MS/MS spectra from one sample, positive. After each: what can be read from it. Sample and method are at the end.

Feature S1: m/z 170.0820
msms = [(105.959, 13), (106.064, 23, "C7H8N+"), (126.026, 11), (128.020, 12), (128.983, 11), (134.060, 72, "C8H8NO+"), (134.978, 11), (139.999, 14), (142.013, 16), (150.053, 12), (152.071, 100, "C8H10NO2+"), (154.092, 12), (162.038, 12), (170.082, 24, "precursor")]
-> Likely formula C8H11NO3 ([M+H]+, ion C8H12NO3+). RT = 0.3 min.
Structure candidates for C8H11NO3 [M+H]+, most likely first: pyridoxine, Cc1ncc(CO)c(CO)c1O 0.32 | 3-hydroxy-5-(1-hydroxyethyl)-2-methyl-1H-pyridin-4-one, Cc1[nH]cc(C(C)O)c(=O)c1O 0.04 | 1-(2-hydroxyethyl)-2H-pyridine-5-carboxylic acid, O=C(O)C1=CN(CCO)CC=C1 0.03 | none of these 0.61

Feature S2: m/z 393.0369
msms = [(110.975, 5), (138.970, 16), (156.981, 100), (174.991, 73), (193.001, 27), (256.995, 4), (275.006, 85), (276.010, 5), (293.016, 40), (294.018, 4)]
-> No confident formula. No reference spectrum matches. RT = 0.4 min

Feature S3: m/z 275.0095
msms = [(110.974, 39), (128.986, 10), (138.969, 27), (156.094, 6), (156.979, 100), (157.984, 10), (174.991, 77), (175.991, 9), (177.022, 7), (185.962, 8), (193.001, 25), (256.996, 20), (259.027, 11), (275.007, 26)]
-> Reads as metal adduct ion. RT = 0.4 min

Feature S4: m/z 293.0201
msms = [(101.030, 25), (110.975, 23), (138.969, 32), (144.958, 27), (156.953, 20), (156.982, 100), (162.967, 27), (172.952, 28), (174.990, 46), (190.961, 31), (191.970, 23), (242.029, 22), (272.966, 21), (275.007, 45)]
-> Losses from the precursor: H2O to 275.007. Tentative formulas, best first: C7H9N4O7S+, score 0.17. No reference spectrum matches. RT = 0.4 min

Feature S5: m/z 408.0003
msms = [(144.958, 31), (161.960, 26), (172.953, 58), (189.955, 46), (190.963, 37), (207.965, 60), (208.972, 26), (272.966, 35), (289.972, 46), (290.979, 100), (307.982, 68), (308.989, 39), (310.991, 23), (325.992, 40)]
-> Reads as inorganic or metal-containing ion. RT = 0.4 min

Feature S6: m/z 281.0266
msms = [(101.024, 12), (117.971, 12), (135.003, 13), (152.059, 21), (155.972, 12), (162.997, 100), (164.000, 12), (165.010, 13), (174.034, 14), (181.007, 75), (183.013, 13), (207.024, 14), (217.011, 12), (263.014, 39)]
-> Losses from the precursor: H2O to 263.014, CH2O2 + H2O to 217.011, C2H2O3 to 207.024. Tentative formulas, best first: C8H13N2O5S2+, score 0.47. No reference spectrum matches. RT = 0.4 min

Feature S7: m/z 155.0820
msms = [(95.058, 5), (96.065, 7), (107.062, 5), (108.067, 7), (109.077, 12, "C6H9N2+"), (113.035, 6, "C4H5N2O2+"), (124.063, 5), (125.067, 5), (127.086, 13, "C6H11N2O+"), (128.089, 6), (137.071, 4, "C7H9N2O+"), (138.056, 4, "C7H8NO2+"), (147.013, 4), (155.080, 100, "precursor")]
-> Likely formula C7H10N2O2 ([M+H]+, ion C7H11N2O2+). RT = 0.5 min

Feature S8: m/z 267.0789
msms = [(104.071, 7, "C4H10NO2+"), (110.981, 7), (135.112, 8), (159.062, 7), (170.022, 7), (176.053, 8, "C10H10NS+"), (203.077, 36, "C9H12N2NaO2+"), (221.096, 7), (231.103, 9), (233.076, 9), (234.147, 8), (237.029, 7, "C8H10N2NaO3S+"), (247.090, 8), (267.075, 100, "precursor")]
-> Tentative composition C10H16N2NaO3S+. A better scan would help confirm this. RT = 0.6 min.
Structure candidates for C10H16N2O3S [M+Na]+, most likely first: Cyclo(L-Pro-OMet), C[S+]([O-])CCC1NC(=O)C2CCCN2C1=O 0.26 | none of these 0.74

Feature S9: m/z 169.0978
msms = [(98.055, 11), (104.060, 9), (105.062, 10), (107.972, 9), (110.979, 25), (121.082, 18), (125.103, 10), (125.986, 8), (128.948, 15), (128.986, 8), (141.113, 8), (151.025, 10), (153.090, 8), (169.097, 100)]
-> Tentative composition C8H13N2O2+. A better scan would help confirm this. RT = 0.7 min

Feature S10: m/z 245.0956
msms = [(114.059, 6), (120.078, 5), (125.072, 9, "C6H9N2O+"), (136.934, 5), (153.101, 13, "C8H13N2O+"), (156.977, 7), (171.026, 5), (171.119, 6), (180.128, 5), (181.097, 100, "C9H13N2O2+"), (182.099, 16), (211.097, 5), (217.131, 5), (245.095, 10, "precursor")]
-> Likely formula C10H16N2O3S ([M+H]+, ion C10H17N2O3S+). A better scan would help confirm this. RT = 0.7 min.
Structure candidates for C10H16N2O3S [M+H]+, most likely first: Cyclo(L-Pro-OMet), C[S+]([O-])CCC1NC(=O)C2CCCN2C1=O 0.15 | none of these 0.85

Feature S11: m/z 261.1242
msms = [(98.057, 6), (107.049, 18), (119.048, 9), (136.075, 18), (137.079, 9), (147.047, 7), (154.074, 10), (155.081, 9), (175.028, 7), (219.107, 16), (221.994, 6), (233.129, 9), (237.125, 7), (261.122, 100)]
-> [M+H]+ of C14H16N2O3; a weak lead is cyclo(tyrosyl-prolyl), O=C1NC(Cc2ccc(O)cc2)C(=O)N2CCCC12 or something close to it. RT = 1.9 min

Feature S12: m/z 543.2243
msms = [(154.072, 10, "C4H12NO5+"), (210.063, 15), (213.042, 12), (241.105, 11), (283.105, 100), (284.111, 11), (299.070, 17), (313.057, 11), (317.078, 23), (318.081, 13), (345.071, 18), (345.115, 11), (363.087, 15), (368.986, 11)]
-> Composition C28H32N4NaO6+; not identified further. A better scan would help confirm this. RT = 2.0 min

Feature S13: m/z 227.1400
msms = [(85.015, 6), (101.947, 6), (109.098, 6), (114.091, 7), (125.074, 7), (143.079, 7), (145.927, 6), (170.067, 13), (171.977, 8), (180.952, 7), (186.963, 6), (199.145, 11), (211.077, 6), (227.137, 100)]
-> Composition C11H19N2O3+; not identified further. A better scan would help confirm this. RT = 2.4 min

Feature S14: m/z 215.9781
msms = [(106.029, 12, "C6H4NO+"), (107.000, 10), (113.963, 12, "C3NO2S+"), (114.971, 13), (132.999, 10), (134.005, 100, "C7H4NS+ (piece *c1nc2ccccc2s1)"), (135.005, 12), (135.935, 13), (160.937, 10, "C4HO3S2+"), (169.974, 12, "C6H4NOS2+"), (181.973, 13), (187.022, 12), (197.968, 11, "C7H4NO2S2+"), (215.978, 82, "precursor")]
-> Likely 2-Benzothiazolesulfonic acid, O=S(=O)(O)c1nc2ccccc2s1 (C7H5NO3S2, [M+H]+). RT = 2.6 min.
Structure candidates for C7H5NO3S2 [M+H]+, most likely first: 2-Benzothiazolesulfonic acid, O=S(=O)(O)c1nc2ccccc2s1 0.76 | none of these 0.24

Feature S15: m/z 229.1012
msms = [(109.067, 7), (123.077, 6), (125.072, 21, "C6H9N2O+"), (126.080, 7), (146.957, 6), (153.099, 9), (158.962, 7), (163.966, 6), (165.909, 8), (166.910, 8), (181.097, 100, "C9H13N2O2+"), (181.949, 7), (182.096, 13), (194.024, 6)]
-> Tentative composition C10H17N2O2S+. RT = 2.7 min.
Structure candidates for C10H16N2O2S [M+H]+, most likely first: cyclo(methionylpropyl), CSCCC1NC(=O)C2CCCN2C1=O 0.38 | none of these 0.62

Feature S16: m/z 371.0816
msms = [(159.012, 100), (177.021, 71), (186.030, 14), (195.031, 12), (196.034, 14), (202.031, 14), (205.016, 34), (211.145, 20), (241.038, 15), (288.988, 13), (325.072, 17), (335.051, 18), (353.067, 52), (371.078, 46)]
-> Losses from the precursor: H2O to 353.067, CH2O2 to 325.072. No confident formula. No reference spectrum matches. RT = 3.1 min

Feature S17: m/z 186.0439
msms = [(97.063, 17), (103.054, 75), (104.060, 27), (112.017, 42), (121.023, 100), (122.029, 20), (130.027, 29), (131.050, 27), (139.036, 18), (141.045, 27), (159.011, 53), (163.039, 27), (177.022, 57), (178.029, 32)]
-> No confident formula. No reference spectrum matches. RT = 3.1 min

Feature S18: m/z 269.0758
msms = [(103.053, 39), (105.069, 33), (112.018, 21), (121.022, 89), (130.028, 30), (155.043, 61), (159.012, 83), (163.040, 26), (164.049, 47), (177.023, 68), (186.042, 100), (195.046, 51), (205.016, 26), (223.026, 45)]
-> Probably not a sample metabolite as such: calcium adduct ion, CaC11H19NO2S+. RT = 3.1 min

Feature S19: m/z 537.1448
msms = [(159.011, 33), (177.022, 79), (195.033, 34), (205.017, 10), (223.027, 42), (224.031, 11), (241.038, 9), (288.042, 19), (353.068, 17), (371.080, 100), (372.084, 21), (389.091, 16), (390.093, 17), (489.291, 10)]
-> Tentative formulas, best first: C25H29O11S+, score 0.16. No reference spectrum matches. RT = 3.1 min

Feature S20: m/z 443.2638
msms = [(181.136, 8), (214.783, 8), (221.932, 8), (233.125, 100), (234.126, 28), (235.143, 7), (237.114, 9), (251.135, 21, "C11H20N2NaO3+"), (252.138, 11, "C15H19NNaO+"), (253.143, 8), (291.967, 8), (404.399, 8), (415.204, 8), (441.289, 15)]
-> Composition C22H36N4NaO4+; not identified further. A better scan would help confirm this. RT = 3.4 min

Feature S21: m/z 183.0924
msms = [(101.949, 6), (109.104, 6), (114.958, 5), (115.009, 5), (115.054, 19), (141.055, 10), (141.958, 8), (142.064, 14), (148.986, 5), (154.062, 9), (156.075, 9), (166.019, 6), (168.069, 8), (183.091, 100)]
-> Tentative composition C12H11N2+. RT = 3.4 min

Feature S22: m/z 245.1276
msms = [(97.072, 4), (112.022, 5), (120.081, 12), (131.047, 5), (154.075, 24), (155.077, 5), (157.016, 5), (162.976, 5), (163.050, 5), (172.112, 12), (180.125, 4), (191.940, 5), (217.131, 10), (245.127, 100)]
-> Tentative composition C14H17N2O2+. RT = 3.6 min

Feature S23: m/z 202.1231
msms = [(128.052, 7), (130.067, 6, "C9H8N+"), (136.934, 7), (141.026, 6), (143.993, 6), (145.087, 18), (146.096, 16, "C10H12N+"), (159.957, 7), (160.045, 7), (173.083, 16), (174.091, 100, "C11H12NO+"), (175.095, 18), (176.993, 7), (202.122, 81, "precursor")]
-> Likely formula C13H15NO ([M+H]+, ion C13H16NO+). RT = 3.8 min.
Structure candidates for C13H15NO [M+H]+, most likely first: 6-ethoxy-2,4-dimethylquinoline, CCOc1ccc2nc(C)cc(C)c2c1 0.20 | none of these 0.80

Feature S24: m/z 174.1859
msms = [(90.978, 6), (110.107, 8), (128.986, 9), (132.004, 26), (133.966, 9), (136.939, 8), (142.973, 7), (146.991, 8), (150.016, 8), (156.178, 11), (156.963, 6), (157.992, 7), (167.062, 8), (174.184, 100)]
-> Tentative composition C10H24NO+. A better scan would help confirm this. RT = 4.4 min

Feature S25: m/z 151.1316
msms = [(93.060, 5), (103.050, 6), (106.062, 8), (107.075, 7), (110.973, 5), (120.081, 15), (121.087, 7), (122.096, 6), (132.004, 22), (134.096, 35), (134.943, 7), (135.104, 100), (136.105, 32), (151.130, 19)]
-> Tentative composition C10H16N+. The selected precursor is its M+1 isotope peak. RT = 5.0 min

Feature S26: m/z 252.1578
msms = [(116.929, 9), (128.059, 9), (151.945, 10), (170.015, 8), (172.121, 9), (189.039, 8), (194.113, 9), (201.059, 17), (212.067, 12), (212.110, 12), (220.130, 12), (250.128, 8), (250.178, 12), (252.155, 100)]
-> Composition C12H23NNaO3+; not identified further. This ion alone may not settle the call. RT = 5.5 min

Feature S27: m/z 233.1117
msms = [(109.065, 8), (124.024, 9), (133.082, 7), (134.941, 9), (144.955, 8), (151.033, 83, "C7H7N2S+"), (152.033, 8), (153.026, 12), (159.090, 8, "C10H11N2+"), (176.078, 8), (188.944, 8), (190.108, 10), (201.921, 9), (233.110, 100, "precursor")]
-> [M+H]+ of C13H16N2S; a weak lead is N-Cyclohexyl-1,3-benzothiazol-2-amine, c1ccc2sc(NC3CCCCC3)nc2c1 or something close to it. RT = 5.5 min.
Structure candidates for C13H16N2S [M+H]+, most likely first: N-Cyclohexyl-1,3-benzothiazol-2-amine, c1ccc2sc(NC3CCCCC3)nc2c1 0.43 | none of these 0.57

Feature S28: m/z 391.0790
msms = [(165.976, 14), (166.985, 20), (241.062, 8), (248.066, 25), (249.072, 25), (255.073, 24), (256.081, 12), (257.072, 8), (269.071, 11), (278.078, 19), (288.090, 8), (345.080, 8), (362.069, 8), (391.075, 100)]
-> No confident formula. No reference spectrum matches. RT = 5.6 min

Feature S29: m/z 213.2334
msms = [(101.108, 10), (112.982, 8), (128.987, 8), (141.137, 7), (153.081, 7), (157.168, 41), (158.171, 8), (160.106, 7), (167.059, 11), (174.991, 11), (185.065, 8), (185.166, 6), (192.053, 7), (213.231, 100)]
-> Tentative composition C13H29N2+. RT = 5.7 min

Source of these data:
Species: Actinomyces odontolyticus
Acquired on: maXis
Run details: material: biofilm extract
Data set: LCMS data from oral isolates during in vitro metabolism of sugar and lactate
